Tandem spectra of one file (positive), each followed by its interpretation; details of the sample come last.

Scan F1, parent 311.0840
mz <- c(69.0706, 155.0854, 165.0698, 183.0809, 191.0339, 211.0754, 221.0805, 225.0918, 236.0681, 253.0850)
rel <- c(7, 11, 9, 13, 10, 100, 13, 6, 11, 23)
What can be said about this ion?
Reads as calcium adduct ion (CaC16H17NO3+). Retention time: 2.3 min.

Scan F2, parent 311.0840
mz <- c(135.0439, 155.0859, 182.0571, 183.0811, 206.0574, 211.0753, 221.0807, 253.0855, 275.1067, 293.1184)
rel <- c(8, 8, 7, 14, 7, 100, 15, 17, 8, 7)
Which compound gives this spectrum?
Reads as calcium adduct ion (CaC16H17NO3+). This scan alone may not settle the call. Retention time: 2.3 min.

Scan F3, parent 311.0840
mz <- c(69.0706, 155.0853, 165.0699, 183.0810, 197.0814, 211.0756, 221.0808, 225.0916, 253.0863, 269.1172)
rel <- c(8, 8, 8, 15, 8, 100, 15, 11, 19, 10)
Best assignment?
Reads as calcium adduct ion (CaC16H17NO3+). Retention time: 2.3 min.

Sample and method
Instrument: Q Exactive Plus
Preparation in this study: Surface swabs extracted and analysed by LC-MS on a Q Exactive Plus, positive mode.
This injection: run type: pooled QC; method: positive mode, Q Exactive Plus
Study: 06242021-swab-project- -run-by
